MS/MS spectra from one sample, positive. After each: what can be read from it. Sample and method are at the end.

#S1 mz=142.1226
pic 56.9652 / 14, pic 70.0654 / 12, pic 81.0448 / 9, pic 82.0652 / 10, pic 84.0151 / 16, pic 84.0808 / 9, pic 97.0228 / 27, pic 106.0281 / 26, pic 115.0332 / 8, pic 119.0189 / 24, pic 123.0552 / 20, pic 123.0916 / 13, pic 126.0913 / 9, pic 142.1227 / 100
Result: Tentative composition C8H16NO+. Eluted at 19 s.

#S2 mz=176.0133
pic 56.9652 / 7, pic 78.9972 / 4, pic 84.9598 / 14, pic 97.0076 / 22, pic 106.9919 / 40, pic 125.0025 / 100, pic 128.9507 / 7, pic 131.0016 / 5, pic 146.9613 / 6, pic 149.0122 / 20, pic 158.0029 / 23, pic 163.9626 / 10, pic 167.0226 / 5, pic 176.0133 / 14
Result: Reads as calcium adduct ion (CaC6H6N3O+). Eluted at 9 s.

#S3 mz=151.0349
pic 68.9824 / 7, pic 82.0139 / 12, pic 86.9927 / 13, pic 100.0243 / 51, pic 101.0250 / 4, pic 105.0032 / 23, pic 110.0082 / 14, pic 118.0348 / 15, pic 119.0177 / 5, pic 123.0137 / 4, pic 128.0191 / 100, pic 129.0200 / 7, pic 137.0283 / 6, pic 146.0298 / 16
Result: Reads as magnesium adduct ion (MgC5H7N2O2+). Eluted at 15 s.

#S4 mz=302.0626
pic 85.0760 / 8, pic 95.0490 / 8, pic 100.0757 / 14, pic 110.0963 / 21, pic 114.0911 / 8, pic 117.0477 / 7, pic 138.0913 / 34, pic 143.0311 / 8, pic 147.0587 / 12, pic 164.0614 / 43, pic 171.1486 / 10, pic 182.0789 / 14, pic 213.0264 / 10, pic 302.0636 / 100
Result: Low-mass fragments fit 100.0757 C5H10NO+, 95.0490 C6H7O+, 85.0760 C4H9N2+. Formula candidates: C11H16N3O3S2+, score 0.16. Eluted at 18 s.

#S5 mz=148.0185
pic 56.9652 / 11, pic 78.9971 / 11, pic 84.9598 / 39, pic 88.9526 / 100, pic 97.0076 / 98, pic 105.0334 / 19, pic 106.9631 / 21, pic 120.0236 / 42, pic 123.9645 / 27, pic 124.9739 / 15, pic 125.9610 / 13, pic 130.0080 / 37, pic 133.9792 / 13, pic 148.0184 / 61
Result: Precursor loses H2O to 130.0080, CO to 120.0236. Eluted at 11 s.

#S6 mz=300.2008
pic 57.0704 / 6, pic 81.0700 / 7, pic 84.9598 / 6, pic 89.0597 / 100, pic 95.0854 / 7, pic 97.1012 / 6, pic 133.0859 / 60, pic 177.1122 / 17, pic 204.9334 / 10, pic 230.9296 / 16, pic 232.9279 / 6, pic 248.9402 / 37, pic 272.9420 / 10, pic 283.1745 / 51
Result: Likely Hexaethylene glycol, OCCOCCOCCOCCOCCOCCO (C12H26O7, [M+NH4]+). Eluted at 10 s.
Annotated peaks: 283.1745 C12H27O7+ loss of NH3; 97.1012 C7H13+; 95.0854 C7H11+; 89.0597 C4H9O2+ (*CCOCCO); 81.0700 C6H9+; 57.0704 C4H9+
Chance of each structure for C12H26O7 [M+NH4]+: Hexaethylene glycol, OCCOCCOCCOCCOCCOCCO: 0.83; something else: 0.17

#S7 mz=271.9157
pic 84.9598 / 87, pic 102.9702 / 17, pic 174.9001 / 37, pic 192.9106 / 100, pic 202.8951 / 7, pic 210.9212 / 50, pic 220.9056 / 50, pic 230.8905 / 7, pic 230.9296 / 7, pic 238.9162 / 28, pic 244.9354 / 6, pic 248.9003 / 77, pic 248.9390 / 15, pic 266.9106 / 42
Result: Reads as inorganic or metal-containing ion. Eluted at 11 s.

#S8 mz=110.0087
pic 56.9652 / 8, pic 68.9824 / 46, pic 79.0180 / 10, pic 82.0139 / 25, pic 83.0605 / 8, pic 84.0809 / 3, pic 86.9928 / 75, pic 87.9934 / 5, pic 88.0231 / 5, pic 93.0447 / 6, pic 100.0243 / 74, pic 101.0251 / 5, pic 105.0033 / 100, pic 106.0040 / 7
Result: Reads as magnesium adduct ion (MgC3H4NO2+). Eluted at 14 s.

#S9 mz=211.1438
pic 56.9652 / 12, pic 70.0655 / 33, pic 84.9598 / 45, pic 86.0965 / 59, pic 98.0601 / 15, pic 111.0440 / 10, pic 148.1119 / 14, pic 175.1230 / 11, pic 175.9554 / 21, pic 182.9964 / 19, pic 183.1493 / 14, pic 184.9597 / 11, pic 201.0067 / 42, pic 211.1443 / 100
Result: Composition C11H19N2O2+; not identified further. Eluted at 11 s.

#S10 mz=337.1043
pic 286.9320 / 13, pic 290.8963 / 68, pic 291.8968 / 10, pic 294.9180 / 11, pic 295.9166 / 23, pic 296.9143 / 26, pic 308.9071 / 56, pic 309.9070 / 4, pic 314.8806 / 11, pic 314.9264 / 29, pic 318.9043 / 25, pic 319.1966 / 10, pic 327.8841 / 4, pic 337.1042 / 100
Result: Composition C18H18NaO5+; not identified further. Another ion of the same compound would help confirm this. Much of the strong signal is not assigned to this ion. Eluted at 10 s.

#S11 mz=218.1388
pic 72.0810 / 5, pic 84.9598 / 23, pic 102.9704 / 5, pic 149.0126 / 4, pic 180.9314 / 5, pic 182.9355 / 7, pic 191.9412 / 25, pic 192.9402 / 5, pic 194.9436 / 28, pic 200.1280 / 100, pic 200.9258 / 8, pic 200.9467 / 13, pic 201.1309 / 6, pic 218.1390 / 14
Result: Tentative composition C10H20NO4+. Eluted at 11 s.
Annotated peaks: 218.1390 C10H20NO4+ precursor; 200.1280 C10H18NO3+ loss of H2O; 72.0810 C4H10N+

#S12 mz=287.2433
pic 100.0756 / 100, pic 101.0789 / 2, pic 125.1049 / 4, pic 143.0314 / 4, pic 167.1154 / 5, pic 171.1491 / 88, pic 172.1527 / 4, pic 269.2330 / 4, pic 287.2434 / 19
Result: Likely N1,N12-Diacetylspermine, CC(=O)NCCCNCCCCNCCCNC(C)=O (C14H30N4O2, [M+H]+). Likely class: Carboximidic acids and derivatives. Eluted at 18 s.
Annotated peaks: 287.2434 C14H31N4O2+ precursor; 269.2330 C14H29N4O+ loss of H2O; 171.1491 C9H19N2O+ (*CCCCNCCCNC(C)=O); 100.0756 C5H10NO+ (*CCCNC(C)=O)
Chance of each structure for C14H30N4O2 [M+H]+: N1,N12-Diacetylspermine, CC(=O)NCCCNCCCCNCCCNC(C)=O: 0.73; something else: 0.27

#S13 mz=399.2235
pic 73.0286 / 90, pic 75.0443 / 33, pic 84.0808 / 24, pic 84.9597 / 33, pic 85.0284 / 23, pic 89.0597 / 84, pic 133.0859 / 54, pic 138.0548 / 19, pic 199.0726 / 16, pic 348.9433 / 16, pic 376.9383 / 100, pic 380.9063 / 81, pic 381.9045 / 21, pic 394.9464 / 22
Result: Low-mass fragments fit 138.0548 C7H8NO2+, 89.0597 C4H9O2+, 85.0284 C4H5O2+, 84.0808 C5H10N+, 75.0443 C3H7O2+, 73.0286 C3H5O2+. Eluted at 14 s.

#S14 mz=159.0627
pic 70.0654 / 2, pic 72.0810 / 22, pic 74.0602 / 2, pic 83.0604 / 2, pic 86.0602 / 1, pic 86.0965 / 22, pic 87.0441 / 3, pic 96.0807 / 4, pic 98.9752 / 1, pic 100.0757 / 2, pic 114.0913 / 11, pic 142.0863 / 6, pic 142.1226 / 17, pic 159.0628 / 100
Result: Low-mass fragments fit 87.0441 C4H7O2+, 86.0602 C4H8NO+, 83.0604 C4H7N2+. Eluted at 16 s.

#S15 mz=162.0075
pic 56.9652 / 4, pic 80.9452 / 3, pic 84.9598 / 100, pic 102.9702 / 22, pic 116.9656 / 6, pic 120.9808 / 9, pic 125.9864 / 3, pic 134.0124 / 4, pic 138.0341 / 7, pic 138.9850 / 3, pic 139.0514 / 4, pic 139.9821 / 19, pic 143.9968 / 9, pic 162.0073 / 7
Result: Reads as metal adduct ion. Eluted at 11 s.

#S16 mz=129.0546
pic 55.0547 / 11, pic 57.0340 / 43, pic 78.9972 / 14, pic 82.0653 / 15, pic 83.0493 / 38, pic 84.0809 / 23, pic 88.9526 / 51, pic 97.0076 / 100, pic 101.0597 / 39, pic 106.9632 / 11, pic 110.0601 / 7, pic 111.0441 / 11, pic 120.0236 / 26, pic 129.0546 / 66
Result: Precursor loses H2O to 111.0441, CO to 101.0597, CH2O2 to 83.0493, C2H2O3 to 55.0547. Low-mass fragments fit 111.0441 C6H7O2+, 101.0597 C5H9O2+, 83.0493 C5H7O+, 57.0340 C3H5O+, 55.0547 C4H7+. Eluted at 9 s.

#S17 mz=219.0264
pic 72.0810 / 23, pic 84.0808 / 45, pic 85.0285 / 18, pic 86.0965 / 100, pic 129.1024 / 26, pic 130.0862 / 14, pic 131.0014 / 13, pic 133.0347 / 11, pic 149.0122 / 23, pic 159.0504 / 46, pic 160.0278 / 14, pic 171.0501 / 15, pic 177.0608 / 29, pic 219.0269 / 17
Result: Low-mass fragments fit 85.0285 C4H5O2+. Eluted at 17 s.

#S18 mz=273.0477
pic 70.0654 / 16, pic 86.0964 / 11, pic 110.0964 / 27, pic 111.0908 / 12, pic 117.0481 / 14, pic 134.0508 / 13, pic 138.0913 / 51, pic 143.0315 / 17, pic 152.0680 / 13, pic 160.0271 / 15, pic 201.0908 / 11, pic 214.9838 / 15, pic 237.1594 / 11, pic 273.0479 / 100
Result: Low-mass fragments fit 70.0654 C4H8N+. Eluted at 18 s.

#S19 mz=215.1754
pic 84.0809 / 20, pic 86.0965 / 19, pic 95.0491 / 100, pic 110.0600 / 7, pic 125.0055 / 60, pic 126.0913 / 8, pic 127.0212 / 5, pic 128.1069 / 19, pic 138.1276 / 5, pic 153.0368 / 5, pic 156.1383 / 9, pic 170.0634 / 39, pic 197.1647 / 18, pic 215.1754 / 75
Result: C11H23N2O2+; most likely C11H22N2O2 as [M+H]+. No structure assigned. Eluted at 19 s.
Annotated peaks: 215.1754 C11H23N2O2+ precursor; 197.1647 C11H21N2O+ loss of H2O; 156.1383 C9H18NO+ loss of C2H5NO; 138.1276 C9H16N+ loss of C2H7NO2; 128.1069 C7H14NO+ loss of C4H9NO; 126.0913 C7H12NO+ loss of C4H11NO; 110.0600 C6H8NO+; 95.0491 C6H7O+; 86.0965 C5H12N+; 84.0809 C5H10N+

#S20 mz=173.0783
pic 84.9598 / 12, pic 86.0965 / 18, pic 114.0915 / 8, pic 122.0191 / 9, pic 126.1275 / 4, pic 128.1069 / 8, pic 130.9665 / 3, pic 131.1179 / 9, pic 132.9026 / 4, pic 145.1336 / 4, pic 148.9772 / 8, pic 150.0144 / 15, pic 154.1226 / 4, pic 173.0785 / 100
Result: Unassigned. Eluted at 10 s.

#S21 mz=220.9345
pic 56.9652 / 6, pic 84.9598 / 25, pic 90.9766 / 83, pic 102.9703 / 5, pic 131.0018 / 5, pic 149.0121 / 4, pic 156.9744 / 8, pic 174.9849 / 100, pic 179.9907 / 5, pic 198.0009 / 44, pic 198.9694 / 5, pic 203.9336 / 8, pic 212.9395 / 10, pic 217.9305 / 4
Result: Reads as inorganic or metal-containing ion. Eluted at 12 s.

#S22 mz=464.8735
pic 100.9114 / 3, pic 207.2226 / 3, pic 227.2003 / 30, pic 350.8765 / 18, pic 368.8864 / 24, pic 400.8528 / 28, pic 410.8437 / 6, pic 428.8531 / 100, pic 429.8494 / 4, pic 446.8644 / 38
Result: Reads as inorganic or metal-containing ion. Eluted at 10 s.

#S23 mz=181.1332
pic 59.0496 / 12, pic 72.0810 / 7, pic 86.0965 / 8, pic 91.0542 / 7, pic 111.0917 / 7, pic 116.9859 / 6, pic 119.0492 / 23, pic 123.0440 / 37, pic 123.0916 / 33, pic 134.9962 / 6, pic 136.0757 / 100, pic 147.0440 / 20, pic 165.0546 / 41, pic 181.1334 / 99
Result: C10H17N2O+; most likely C10H16N2O as [M+H]+. No structure assigned. A better scan would help confirm this. Eluted at 19 s.
Annotated peaks: 181.1334 C10H17N2O+ precursor; 136.0757 C8H10NO+ loss of C2H7N; 123.0916 C7H11N2+ loss of C3H6O; 111.0917 C6H11N2+ loss of C4H6O; 91.0542 C7H7+ loss of C3H10N2O; 86.0965 C5H12N+ loss of C5H5NO; 72.0810 C4H10N+; 59.0496 C3H7O+

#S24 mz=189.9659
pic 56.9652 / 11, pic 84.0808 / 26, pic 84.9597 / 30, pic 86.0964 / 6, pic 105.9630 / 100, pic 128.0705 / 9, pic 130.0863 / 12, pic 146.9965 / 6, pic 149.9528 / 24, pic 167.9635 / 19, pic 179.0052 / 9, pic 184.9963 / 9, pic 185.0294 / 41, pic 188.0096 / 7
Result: Reads as inorganic or metal-containing ion. A better scan would help confirm this. Eluted at 14 s.

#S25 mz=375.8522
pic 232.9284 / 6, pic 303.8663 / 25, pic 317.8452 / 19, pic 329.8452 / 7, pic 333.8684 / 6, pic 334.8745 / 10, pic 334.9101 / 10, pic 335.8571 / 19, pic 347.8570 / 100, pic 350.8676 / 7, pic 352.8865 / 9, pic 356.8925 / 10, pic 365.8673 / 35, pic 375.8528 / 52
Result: Reads as inorganic or metal-containing ion. Eluted at 12 s.

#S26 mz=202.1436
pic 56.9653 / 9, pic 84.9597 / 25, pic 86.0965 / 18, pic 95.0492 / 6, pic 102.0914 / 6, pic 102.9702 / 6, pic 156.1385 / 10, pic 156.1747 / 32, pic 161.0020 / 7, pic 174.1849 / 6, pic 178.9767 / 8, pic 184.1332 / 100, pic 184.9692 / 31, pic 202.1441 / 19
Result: Tentative composition C10H20NO3+. Eluted at 13 s.
Annotated peaks: 202.1441 C10H20NO3+ precursor; 184.1332 C10H18NO2+ loss of H2O; 156.1385 C9H18NO+ loss of CH2O2; 102.0914 C5H12NO+; 95.0492 C6H7O+; 86.0965 C5H12N+

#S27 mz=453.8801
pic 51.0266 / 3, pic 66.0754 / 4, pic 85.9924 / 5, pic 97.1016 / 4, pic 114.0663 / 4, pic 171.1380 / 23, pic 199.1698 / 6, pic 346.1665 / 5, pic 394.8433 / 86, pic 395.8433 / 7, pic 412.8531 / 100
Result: Reads as inorganic or metal-containing ion. Eluted at 13 s.

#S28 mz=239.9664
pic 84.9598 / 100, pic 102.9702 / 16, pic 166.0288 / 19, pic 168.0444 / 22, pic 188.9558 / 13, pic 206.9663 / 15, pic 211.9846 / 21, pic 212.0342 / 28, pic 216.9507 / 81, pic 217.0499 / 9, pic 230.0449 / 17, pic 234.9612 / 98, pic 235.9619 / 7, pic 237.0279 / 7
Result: Reads as inorganic or metal-containing ion. Eluted at 15 s.

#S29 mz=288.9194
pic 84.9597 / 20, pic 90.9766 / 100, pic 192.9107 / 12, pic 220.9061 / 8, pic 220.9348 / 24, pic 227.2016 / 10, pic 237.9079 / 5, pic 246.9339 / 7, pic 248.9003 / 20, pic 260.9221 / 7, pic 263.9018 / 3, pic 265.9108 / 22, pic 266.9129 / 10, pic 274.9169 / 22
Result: Reads as inorganic or metal-containing ion. Eluted at 12 s.

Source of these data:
Source: Homo sapiens
Mass spectrometer: Q Exactive
Study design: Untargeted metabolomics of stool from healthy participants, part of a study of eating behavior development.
Method: C18 RP-UHPLC, Q Exactive, positive mode
Extract: ethanol-water (9:1)
Material: stool
Clinical group: healthy
Project: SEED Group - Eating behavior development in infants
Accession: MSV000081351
